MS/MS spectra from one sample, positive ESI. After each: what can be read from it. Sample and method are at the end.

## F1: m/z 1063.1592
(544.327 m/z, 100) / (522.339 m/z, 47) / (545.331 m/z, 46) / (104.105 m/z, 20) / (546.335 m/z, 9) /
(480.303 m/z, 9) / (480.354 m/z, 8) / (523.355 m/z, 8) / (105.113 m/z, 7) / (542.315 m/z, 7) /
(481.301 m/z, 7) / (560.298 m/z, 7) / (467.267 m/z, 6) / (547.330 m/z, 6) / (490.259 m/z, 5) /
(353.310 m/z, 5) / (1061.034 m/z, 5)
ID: Fragments with one fitting formula: 105.113 C3H13N4+, 104.105 C5H14NO+. Possible markers: 104.105 (choline). Eluted at 6.9 min.

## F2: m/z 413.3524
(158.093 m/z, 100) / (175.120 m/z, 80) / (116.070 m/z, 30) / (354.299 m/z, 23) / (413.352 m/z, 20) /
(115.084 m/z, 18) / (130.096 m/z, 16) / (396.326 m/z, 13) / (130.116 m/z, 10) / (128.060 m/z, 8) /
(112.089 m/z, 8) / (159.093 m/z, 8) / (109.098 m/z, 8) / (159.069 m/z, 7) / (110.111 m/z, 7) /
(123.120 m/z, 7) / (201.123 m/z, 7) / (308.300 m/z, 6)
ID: Precursor loses NH3 to 396.326. Fragments with one fitting formula: 130.096 C5H12N3O+, 116.070 C5H10NO2+. Eluted at 7.1 min.

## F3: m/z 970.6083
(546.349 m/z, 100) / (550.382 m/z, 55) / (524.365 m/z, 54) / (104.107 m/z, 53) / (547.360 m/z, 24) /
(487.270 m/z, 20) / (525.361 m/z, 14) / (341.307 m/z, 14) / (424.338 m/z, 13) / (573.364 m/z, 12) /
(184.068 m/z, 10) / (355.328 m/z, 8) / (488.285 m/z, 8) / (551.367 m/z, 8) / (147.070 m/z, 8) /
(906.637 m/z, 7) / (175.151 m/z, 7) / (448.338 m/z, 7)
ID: Fragments with one fitting formula: 104.107 C5H14NO+. Possible markers: 104.107 (choline). Eluted at 7.5 min.

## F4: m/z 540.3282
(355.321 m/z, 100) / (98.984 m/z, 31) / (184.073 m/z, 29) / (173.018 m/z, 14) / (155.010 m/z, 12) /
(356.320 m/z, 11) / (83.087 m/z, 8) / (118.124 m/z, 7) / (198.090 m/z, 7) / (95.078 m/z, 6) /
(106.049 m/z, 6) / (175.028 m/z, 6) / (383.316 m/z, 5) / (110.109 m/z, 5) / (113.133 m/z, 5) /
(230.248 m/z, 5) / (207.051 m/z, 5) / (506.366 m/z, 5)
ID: Probably LPS 19:0, C25H50NO9P, as [M+H]+. Confidence 0.78. Eluted at 7.5 min.
Peak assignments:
  383.316: C23H43O4+
  355.321: C22H43O3+
  230.248: C14H32NO+
  184.073: C5H15NO4P+
  155.010: C3H8O5P+
  113.133: C8H17+
  106.049: C3H8NO3+
  98.984: H4O4P+

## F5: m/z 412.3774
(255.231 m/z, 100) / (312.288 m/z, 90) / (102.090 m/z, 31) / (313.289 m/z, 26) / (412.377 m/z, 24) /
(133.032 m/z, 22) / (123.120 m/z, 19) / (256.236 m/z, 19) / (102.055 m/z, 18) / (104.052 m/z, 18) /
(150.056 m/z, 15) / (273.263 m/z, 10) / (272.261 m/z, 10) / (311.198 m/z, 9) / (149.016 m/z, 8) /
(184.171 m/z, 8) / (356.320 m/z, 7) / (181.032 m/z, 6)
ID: Candidate ion formulas, none certain: C25H50NO3+, score 0.82. The first would be C25H49NO3 as [M+H]+. Assuming C25H50NO3+: main product ions: 312.288 C19H38NO2+, 255.231 C16H31O2+, 102.090 C5H12NO+, 102.055 C4H8NO2+. Eluted at 7.6 min.

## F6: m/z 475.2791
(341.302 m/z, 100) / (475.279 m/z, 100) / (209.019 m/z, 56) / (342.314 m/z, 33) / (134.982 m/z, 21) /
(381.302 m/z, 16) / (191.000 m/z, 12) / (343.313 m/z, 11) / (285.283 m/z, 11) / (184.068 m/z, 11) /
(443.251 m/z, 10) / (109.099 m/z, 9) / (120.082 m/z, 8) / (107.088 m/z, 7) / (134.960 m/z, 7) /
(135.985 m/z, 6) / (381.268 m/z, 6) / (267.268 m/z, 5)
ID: Tentatively CCCCCCCCCCCCCCCCCC(=O)OCC(O)COP(=O)(O)OC or a related isomer (C22H45O7P, [M+Na]+). Likely class: Glycerophospholipids. Confidence 0.67. Eluted at 8.7 min.
Structure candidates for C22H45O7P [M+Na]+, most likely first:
  CCCCCCCCCCCCCCCCCC(=O)OCC(O)COP(=O)(O)OC: 67%
  CCCCCCCCCCCCCCCCCC(=O)OC(CO)COP(=O)(O)OC (in silico): 3%
  other: 30%
Peak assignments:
  475.279: C22H45NaO7P+ (precursor)
  443.251: C21H41NaO6P+ (CH4O lost)
  341.302: C21H41O3+
  267.268: C18H35O+
  134.982: CH5NaO4P+

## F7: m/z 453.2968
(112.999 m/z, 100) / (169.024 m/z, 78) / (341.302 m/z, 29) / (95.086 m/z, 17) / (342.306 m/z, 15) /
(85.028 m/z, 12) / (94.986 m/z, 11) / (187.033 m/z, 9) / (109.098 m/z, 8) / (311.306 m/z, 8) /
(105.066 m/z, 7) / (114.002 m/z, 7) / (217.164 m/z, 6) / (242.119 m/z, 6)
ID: Tentatively CCCCCCCCCCCCCCCCCC(=O)OCC(O)COP(=O)(O)OC or a related isomer (C22H45O7P, [M+H]+). Confidence 0.65. Eluted at 8.7 min.
Structure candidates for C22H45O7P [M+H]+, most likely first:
  CCCCCCCCCCCCCCCCCC(=O)OCC(O)COP(=O)(O)OC: 65%
  other: 35%
Peak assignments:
  341.302: C21H41O3+
  169.024: C4H10O5P+
  112.999: CH6O4P+
  95.086: C7H11+
  85.028: C4H5O2+

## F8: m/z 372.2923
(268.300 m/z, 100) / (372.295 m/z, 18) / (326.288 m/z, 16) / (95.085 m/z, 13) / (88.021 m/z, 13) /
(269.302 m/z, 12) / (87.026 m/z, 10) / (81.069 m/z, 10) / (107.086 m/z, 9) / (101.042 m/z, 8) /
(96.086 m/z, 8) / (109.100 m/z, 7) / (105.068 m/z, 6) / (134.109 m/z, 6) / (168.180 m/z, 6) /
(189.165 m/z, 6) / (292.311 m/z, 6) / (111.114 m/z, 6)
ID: Best ion formula, uncertain: C21H42NO2S+. Confidence 0.56. Eluted at 8.8 min.
Structure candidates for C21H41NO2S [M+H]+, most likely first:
  2-(octadec-9-enylamino)-3-sulfanylpropanoic acid, CCCCCCCCC=CCCCCCCCCNC(CS)C(=O)O: 13%
  other: 87%
Peak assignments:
  372.295: C21H42NO2S+ (precursor)
  326.288: C20H40NS+ (CH2O2 lost)
  268.300: C18H38N+
  189.165: C14H21+
  109.100: C8H13+
  107.086: C8H11+
  101.042: C5H9S+
  95.085: C7H11+
  88.021: C3H6NS+
  87.026: C4H7S+
  81.069: C6H9+

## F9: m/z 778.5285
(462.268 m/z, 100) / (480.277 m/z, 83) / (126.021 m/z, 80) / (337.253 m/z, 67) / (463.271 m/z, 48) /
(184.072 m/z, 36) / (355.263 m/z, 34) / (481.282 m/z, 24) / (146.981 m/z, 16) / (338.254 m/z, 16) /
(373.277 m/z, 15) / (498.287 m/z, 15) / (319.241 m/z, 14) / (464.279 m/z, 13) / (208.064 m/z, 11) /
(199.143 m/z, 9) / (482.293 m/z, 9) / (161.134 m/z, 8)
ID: Best ion formula, uncertain: C42H78NNaO8P+. Another ion of the same compound would help confirm this. Confidence 0.52. Eluted at 9.8 min.
Peak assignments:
  464.279: C22H43NO7P+
  337.253: C24H33O+
  146.981: C2H5NaO4P+

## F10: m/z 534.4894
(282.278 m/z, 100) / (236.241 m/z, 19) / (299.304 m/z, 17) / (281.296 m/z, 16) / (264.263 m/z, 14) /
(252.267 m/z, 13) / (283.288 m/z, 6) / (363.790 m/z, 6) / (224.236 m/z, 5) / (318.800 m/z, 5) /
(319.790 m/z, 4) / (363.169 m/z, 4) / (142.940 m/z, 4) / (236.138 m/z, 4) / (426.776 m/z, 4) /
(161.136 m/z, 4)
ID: Best ion formula, uncertain: C34H64NO3+. Confidence 0.66. Eluted at 10.4 min.
Peak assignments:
  282.278: C18H36NO+
  252.267: C17H34N+
  224.236: C15H30N+

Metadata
Organism: Mus musculus
Acquired on: maXis
Sample metadata: extract: methanol-water (7:3); background: antibiotic treated (ampicillin, vancomycin, neomycin, metronidazole); material: duodenum; treatment: vehicle gavage; health: healthy; method: C18 reverse phase, ESI positive, maXis Impact HD
Title: Antibiotic Mice All Tissue
Keywords: Antibiotics, Bile Acids, Mice tissue
Accession: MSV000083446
